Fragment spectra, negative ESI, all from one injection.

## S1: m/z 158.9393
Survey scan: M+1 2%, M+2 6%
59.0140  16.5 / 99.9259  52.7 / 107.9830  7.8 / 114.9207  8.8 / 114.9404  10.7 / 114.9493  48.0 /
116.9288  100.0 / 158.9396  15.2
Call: Reads as inorganic or metal-containing ion. Estimated probability 0.80. Eluted at 10.8 min. Energy setting: 77.

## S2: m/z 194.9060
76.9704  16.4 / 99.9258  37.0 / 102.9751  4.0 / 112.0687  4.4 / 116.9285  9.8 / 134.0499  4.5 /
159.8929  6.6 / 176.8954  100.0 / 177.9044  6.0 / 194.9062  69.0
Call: Reads as inorganic or metal-containing ion. Estimated probability 0.80. Eluted at 10.8 min. Energy setting: 77.

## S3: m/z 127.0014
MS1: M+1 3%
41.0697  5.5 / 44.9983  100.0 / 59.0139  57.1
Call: Reads as salt cluster ion (C3H4O4Na-). This scan alone may not settle the call. Estimated probability 0.95. Eluted at 10.9 min. Energy setting: 77.

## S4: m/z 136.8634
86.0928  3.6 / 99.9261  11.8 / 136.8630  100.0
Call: Reads as inorganic or metal-containing ion. This scan alone may not settle the call. Estimated probability 0.78. The spectrum may be mixed. Eluted at 10.9 min. Energy setting: 77.

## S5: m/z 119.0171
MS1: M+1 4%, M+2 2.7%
59.9673  7.4 / 60.9753  10.7 "CHOS-" / 76.9701  66.9 "CHO2S-" / 101.0066  10.4 "C4H5OS-" / 119.0170  100.0 "C4H7O2S- precursor"
Call: Ion formula probably C4H7O2S-. Class: Sulfonyls. Estimated probability 0.51. Eluted at 10.9 min. Energy setting: 77.

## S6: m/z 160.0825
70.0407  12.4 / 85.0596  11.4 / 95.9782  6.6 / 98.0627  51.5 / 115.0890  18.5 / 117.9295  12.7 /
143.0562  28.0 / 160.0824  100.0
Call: Losses from the precursor: NH3 to 143.0562. Eluted at 10.9 min. Energy setting: 77.

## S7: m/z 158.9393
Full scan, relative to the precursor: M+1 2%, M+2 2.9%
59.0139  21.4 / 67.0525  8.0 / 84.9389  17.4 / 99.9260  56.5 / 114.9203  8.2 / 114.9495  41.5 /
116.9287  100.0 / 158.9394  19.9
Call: Reads as inorganic or metal-containing ion. Estimated probability 0.80. Eluted at 10.9 min. Energy setting: 77.

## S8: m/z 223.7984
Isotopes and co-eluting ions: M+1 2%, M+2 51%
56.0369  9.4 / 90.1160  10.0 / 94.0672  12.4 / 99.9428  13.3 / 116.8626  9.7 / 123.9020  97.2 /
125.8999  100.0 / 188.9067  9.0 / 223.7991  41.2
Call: Reads as inorganic or metal-containing ion. This scan alone may not settle the call. Estimated probability 0.78. Eluted at 10.9 min. Energy setting: 77.

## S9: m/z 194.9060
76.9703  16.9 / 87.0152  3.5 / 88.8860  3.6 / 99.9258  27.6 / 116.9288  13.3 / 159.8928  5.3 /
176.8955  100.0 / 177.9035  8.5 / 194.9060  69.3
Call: Reads as inorganic or metal-containing ion. Estimated probability 0.80. Eluted at 10.9 min. Energy setting: 77.

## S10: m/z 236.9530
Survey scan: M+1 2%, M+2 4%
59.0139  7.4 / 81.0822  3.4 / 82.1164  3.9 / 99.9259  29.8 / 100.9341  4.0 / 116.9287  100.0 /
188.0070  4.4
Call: Reads as inorganic or metal-containing ion. This scan alone may not settle the call. Estimated probability 0.78. Eluted at 10.9 min. Energy setting: 77.

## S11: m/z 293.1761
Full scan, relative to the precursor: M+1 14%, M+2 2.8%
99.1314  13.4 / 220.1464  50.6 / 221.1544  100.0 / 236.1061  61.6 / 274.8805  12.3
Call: Formula candidates: C17H25O4- (78% of fragment height). Eluted at 10.9 min. Energy setting: 77.

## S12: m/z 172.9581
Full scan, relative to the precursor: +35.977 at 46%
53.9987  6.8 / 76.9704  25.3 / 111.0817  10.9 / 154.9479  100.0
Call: Reads as inorganic or metal-containing ion. Estimated probability 0.80. Eluted at 10.9 min. Energy setting: 77.

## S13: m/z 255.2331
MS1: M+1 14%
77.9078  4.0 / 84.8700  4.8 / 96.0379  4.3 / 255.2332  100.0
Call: The ion is C16H31O2-. Eluted at 10.9 min. Energy setting: 77.

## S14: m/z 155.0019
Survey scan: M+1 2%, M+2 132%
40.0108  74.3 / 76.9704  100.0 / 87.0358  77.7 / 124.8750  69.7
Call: Ion formula probably C3H7O5S-. Eluted at 10.9 min. Energy setting: 77.

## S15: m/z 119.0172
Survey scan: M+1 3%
45.9288  4.5 / 59.9673  10.3 / 60.9754  8.7 "CHOS-" / 76.9702  51.9 "CHO2S-" / 94.9806  4.7 / 96.9829  4.6 /
119.0170  100.0 "C4H7O2S- precursor"
Call: Ion formula probably C4H7O2S-. Class: Sulfonyls. Estimated probability 0.51. Eluted at 10.9 min. Energy setting: 77.

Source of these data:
Organism or sample type: Escherichia coli
Acquired on: Thermo Orbitrap Exploris 240
Material: bacterial cell pellet
Time: 2 h
Strain: clinical isolate
Dose: 4x MIC
Project: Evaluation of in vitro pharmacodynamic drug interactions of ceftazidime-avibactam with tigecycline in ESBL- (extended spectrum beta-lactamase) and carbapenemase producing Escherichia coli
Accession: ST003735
